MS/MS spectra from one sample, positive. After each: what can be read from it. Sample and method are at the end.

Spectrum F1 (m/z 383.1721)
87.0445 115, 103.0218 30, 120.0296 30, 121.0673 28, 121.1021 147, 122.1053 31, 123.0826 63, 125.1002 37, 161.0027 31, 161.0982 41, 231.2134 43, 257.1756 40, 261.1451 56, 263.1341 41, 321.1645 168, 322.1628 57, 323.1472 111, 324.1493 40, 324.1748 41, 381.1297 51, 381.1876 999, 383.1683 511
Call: Tentative composition C19H27O8+. The call may need more than this one scan. Some main peaks are unassigned, so the spectrum may be mixed. Retention time: 4.7 min.

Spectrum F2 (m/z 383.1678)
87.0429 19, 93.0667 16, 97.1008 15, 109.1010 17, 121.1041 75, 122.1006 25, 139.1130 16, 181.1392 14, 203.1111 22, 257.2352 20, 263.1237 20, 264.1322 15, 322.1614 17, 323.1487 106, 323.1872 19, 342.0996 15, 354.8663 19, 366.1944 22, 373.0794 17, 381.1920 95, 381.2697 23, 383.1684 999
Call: Tentative composition C17H28NaO8+. This scan alone may not settle the call. Retention time: 4.7 min.

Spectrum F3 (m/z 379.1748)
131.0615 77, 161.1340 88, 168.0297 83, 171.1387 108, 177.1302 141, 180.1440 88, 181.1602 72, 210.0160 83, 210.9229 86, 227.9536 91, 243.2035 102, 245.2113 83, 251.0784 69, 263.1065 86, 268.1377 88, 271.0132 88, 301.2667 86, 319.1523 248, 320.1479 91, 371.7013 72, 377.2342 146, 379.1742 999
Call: Tentative composition C20H27O7+. This scan alone may not settle the call. Retention time: 4.6 min.

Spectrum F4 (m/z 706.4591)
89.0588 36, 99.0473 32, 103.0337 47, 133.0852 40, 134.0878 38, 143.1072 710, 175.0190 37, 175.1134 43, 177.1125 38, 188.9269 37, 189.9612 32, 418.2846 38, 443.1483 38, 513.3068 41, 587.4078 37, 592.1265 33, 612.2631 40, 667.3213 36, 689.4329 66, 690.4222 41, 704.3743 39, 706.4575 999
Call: Tentative composition C32H68NO15+. This scan alone may not settle the call. Retention time: 4.5 min.
Peak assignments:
- m/z 89.0588 C4H9O2+
- m/z 143.1072 C8H15O2+
- m/z 177.1125 C8H17O4+
- m/z 189.9612 C4NO8+
- m/z 689.4329 C32H65O15+ (NH3 lost)
- m/z 690.4222 C31H64NO15+ (CH4 lost)
- m/z 706.4575 C32H68NO15+ precursor

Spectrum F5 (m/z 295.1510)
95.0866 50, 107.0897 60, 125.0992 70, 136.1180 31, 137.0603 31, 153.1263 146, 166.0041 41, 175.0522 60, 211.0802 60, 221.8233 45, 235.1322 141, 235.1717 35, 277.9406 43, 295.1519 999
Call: Tentative composition C14H24NaO5+. Retention time: 4.4 min.

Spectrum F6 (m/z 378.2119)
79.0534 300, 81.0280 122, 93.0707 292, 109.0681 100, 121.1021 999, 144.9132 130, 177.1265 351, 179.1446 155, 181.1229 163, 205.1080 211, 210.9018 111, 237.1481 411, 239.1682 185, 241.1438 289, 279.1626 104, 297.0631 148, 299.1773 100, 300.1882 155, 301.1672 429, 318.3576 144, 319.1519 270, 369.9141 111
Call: Tentative composition C17H32NO8+. Retention time: 4.7 min.

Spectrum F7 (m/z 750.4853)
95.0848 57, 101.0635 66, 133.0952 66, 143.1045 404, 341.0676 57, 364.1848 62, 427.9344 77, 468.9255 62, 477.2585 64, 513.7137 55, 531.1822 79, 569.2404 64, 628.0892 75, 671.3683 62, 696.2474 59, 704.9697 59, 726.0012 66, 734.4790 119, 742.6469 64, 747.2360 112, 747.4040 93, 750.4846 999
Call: Tentative composition C34H72NO16+. This scan alone may not settle the call. Retention time: 4.5 min.

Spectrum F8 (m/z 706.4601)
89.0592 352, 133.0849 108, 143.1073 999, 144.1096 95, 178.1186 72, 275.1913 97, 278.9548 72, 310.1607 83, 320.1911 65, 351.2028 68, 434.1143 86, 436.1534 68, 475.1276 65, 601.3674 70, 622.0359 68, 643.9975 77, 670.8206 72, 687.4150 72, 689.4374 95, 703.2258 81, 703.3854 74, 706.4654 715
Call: Fragments with one fitting formula: 143.1073 C8H15O2+, 89.0592 C4H9O2+. Retention time: 4.5 min.

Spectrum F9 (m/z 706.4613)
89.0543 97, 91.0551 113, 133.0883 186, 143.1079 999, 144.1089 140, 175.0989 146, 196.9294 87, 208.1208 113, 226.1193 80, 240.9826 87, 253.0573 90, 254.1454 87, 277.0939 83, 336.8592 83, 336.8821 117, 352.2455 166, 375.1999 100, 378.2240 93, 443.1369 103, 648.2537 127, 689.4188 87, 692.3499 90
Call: Tentative composition C32H68NO15+. This scan alone may not settle the call. Retention time: 4.5 min.

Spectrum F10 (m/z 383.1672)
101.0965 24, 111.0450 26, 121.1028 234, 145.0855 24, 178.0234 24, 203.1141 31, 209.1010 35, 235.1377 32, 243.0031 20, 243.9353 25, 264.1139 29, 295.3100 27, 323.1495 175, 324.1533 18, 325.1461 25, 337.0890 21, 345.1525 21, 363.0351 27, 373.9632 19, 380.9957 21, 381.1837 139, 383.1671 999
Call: Tentative composition C17H28NaO8+. This scan alone may not settle the call. Retention time: 4.7 min.

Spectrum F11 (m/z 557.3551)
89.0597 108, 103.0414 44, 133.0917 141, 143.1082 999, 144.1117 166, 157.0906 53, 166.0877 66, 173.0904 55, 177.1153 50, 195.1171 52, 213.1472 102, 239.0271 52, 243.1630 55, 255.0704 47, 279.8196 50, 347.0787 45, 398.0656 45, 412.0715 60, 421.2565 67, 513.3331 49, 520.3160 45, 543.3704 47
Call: The ion is C26H53O12+. This scan alone may not settle the call. Some main peaks are unassigned, so the spectrum may be mixed. Retention time: 4.4 min.

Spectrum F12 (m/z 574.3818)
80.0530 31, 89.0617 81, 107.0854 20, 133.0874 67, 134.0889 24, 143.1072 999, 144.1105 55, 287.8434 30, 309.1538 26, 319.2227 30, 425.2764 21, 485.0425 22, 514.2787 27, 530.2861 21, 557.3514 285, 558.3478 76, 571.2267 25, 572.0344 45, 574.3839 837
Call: Fragments with one fitting formula: 143.1072 C8H15O2+. Retention time: 4.4 min.

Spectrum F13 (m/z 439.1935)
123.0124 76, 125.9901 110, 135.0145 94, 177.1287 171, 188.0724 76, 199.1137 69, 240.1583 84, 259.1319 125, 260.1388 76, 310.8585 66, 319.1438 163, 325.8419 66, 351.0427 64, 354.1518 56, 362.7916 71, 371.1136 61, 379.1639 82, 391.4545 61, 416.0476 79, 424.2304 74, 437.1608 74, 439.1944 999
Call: Tentative composition C20H32NaO9+. This scan alone may not settle the call. Retention time: 4.6 min.

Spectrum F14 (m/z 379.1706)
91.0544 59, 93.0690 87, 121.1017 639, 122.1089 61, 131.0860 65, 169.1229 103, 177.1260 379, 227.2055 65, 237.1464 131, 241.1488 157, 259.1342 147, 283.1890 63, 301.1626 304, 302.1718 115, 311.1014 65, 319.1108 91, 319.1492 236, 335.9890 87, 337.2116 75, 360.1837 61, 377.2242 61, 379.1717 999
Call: Tentative composition C18H28NaO7+. This scan alone may not settle the call. Retention time: 4.7 min.
Peak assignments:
- m/z 91.0544 C7H7+
- m/z 93.0690 C7H9+
- m/z 121.1017 C9H13+
- m/z 131.0860 C10H11+
- m/z 169.1229 C10H17O2+
- m/z 177.1260 C12H17O+
- m/z 237.1464 C12H22NaO3+ (C6H6O4 lost)
- m/z 319.1492 C16H24NaO5+ (C2H4O2 lost)
- m/z 379.1717 C18H28NaO7+ precursor

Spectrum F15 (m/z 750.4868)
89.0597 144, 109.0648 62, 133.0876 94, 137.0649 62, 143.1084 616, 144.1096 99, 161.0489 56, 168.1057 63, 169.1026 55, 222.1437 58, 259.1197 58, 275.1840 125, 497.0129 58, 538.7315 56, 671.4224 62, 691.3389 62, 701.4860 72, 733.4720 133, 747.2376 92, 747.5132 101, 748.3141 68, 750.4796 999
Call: Tentative composition C34H72NO16+. This scan alone may not settle the call. Retention time: 4.5 min.

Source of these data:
Organism or sample type: Homo sapiens
Instrument: maXis impact HD
Extract: 90% ethanol-water
Method: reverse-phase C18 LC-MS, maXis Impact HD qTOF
Material: stool (fecal swab)
Project: American Gut Phase 1 - Metabolomics
